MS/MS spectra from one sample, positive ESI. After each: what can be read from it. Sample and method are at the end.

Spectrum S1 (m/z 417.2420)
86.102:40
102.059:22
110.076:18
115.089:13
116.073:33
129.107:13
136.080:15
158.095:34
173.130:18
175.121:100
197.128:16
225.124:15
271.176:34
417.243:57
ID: No annotation. tR 2.4 min.

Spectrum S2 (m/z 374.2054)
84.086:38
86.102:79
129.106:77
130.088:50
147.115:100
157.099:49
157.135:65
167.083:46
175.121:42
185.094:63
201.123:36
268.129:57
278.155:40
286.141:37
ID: Not annotated. tR 2.7 min.

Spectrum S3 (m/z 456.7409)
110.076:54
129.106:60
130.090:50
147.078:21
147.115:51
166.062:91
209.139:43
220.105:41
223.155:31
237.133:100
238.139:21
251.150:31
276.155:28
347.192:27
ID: Not annotated. tR 2.7 min.

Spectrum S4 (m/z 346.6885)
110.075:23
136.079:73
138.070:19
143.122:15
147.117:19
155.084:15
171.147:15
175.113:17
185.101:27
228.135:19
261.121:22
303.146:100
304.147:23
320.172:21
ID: Unknown. tR 2.8 min.

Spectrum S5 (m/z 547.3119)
86.102:8
110.076:9
120.085:12
156.079:16
159.095:11
160.115:8
178.088:61
178.124:100 (C11H16NO+)
179.123:9
226.117:8
291.171:23 (C16H23N2O3+)
291.207:24 (C17H27N2O2+)
292.172:8
319.198:15 (C13H27N4O5+)
ID: Likely formula C28H42N4O7 ([M+H]+, ion C28H43N4O7+). A better scan would help confirm this. tR 4.1 min.

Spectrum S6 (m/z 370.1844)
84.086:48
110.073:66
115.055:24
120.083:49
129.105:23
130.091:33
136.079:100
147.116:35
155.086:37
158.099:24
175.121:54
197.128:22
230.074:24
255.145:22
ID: Best ion formula, uncertain: C18H28NO7+. Much of the strong signal is not assigned to this ion. tR 2.6 min.

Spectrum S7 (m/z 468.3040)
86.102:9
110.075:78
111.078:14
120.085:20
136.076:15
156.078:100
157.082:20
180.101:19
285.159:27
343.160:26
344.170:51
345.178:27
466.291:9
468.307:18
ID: Best ion formula, uncertain: C24H42N3O6+. tR 4.2 min.

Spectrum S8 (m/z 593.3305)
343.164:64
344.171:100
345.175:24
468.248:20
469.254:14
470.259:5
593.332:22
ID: The ion is C33H45N4O6+. A better scan would help confirm this. tR 4.4 min.

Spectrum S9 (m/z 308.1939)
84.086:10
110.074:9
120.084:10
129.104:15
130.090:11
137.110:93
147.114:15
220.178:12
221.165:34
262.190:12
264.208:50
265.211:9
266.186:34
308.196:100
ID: Best ion formula, uncertain: C16H26N3O3+. A better scan would help confirm this. tR 2.5 min.

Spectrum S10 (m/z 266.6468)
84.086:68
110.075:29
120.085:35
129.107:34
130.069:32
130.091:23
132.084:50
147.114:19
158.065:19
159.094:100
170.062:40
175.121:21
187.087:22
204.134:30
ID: No annotation. tR 2.5 min.

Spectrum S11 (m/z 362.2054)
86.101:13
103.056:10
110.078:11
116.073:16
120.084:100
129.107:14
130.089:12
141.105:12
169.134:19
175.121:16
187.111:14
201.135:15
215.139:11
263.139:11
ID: Likely formula C19H27N3O4 ([M+H]+, ion C19H28N3O4+). Much of the strong signal is not assigned to this ion. tR 3.4 min.

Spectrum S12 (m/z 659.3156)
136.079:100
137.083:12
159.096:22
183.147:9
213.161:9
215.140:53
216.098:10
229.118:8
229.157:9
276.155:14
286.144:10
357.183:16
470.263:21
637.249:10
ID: Best ion formula, uncertain: C35H43N6O7+. tR 3.9 min.

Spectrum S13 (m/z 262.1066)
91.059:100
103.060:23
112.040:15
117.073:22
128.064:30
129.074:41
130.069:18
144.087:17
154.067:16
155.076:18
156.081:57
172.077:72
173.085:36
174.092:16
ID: Small ions: 156.081 C11H10N+, 112.040 C5H6NO2+. tR 4.1 min.

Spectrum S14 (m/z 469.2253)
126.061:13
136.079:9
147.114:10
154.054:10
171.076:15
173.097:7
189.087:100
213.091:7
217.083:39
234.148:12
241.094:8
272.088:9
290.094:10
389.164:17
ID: Small ions: 171.076 C7H11N2O3+. tR 2.4 min.

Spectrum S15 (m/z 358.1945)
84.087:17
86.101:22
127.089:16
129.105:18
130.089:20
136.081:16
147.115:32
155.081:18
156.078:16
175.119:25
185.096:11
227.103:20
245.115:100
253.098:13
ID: Best ion formula, uncertain: C16H28N3O6+. A better scan would help confirm this. tR 2.5 min.

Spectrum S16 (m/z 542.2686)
136.079:60
147.079:75 (C8H9N3+•)
157.136:46
185.129:62 (C9H17N2O2+)
187.144:43 (C9H19N2O2+)
215.141:91
236.113:100 (C9H18NO6+)
265.152:37
279.170:56 (C15H23N2O3+)
284.198:53 (C14H26N3O3+)
313.175:78 (C15H25N2O5+)
331.187:51 (C15H27N2O6+)
349.193:62 (C22H25N2O2+)
458.231:52 (C24H32N3O6+)
ID: Likely formula C25H39N3O10 ([M+H]+, ion C25H40N3O10+). A better scan would help confirm this. tR 3.5 min.
Candidates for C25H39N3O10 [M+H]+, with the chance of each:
- 13% CC(C)CC(NC(=O)C(NCC(=O)C(O)C(O)C(O)CO)C(C)O)C(=O)NC(Cc1ccccc1)C(=O)O (in silico)
- 87% other

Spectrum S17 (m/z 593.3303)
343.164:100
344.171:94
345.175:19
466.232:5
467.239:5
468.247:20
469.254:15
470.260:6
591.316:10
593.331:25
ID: Best ion formula, uncertain: C33H45N4O6+. A better scan would help confirm this. tR 4.4 min.

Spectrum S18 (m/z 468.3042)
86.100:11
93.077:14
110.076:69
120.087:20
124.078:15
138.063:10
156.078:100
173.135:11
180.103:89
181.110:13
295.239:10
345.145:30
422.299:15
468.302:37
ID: Likely formula C24H41N3O6 ([M+H]+, ion C24H42N3O6+). tR 4.3 min.

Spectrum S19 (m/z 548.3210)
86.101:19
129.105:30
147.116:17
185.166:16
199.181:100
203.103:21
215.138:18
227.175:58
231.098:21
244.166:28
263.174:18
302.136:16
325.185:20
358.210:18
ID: Best ion formula, uncertain: C27H50NO8S+. The call may need more than this one scan. Much of the strong signal is not assigned to this ion. tR 3.3 min.

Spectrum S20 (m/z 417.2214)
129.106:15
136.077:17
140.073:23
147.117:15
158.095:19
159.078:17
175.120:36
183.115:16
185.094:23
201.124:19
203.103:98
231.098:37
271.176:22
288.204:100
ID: Small ions: 147.117 C11H15+. tR 2.9 min.

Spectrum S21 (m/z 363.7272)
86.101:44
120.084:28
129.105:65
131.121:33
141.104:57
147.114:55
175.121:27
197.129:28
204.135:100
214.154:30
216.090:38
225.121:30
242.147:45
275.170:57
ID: No annotation. tR 3.0 min.

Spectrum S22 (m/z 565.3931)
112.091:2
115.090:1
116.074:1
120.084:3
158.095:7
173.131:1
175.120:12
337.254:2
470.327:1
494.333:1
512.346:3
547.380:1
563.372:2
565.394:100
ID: Likely formula C30H52N4O6 ([M+H]+, ion C30H53N4O6+). tR 4.2 min.

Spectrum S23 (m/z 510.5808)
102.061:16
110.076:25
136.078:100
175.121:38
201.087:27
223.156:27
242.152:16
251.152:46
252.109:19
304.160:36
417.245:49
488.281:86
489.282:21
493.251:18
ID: Not annotated. tR 3.2 min.

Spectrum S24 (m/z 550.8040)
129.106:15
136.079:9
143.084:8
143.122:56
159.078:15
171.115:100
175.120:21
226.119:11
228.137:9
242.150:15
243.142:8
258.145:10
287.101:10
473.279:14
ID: Unassigned. tR 3.3 min.

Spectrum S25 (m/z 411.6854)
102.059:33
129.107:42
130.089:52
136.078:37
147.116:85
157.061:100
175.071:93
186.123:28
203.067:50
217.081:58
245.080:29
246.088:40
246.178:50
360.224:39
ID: Not annotated. tR 2.5 min.

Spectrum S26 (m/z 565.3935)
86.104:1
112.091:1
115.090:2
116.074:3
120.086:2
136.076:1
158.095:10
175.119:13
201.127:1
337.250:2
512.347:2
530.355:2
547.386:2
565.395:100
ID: Likely formula C30H52N4O6 ([M+H]+, ion C30H53N4O6+). tR 4.2 min.

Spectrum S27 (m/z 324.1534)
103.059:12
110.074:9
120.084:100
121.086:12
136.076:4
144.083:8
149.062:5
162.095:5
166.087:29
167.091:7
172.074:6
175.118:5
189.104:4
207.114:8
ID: The ion is C15H22N3O5+. Much of the strong signal is not assigned to this ion. tR 2.6 min.

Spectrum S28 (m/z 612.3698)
157.137:94
185.130:61
213.161:11
242.150:100 (C11H20N3O3+)
270.182:24 (C13H24N3O3+)
327.240:55 (C16H31N4O3+)
341.218:31
355.235:56 (C17H31N4O4+)
356.236:15
383.265:11
426.305:20
454.302:55 (C22H40N5O5+)
455.301:17
567.386:21
ID: Best ion formula, uncertain: C28H50N7O8+. A better scan would help confirm this. tR 4.0 min.

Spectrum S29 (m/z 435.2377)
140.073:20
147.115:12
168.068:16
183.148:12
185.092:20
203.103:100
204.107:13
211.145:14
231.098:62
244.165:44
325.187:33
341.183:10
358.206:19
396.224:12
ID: Reads as magnesium adduct ion (MgC15H38N3O8Na+). tR 2.7 min.

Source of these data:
Species: Mus musculus
Instrument: maXis 4G
Material: caecum
Extract: methanol-water (7:3)
Treatment: taurocholic acid gavage
Data set: Bile acids gavage experiment
Keywords: bile acids, mice
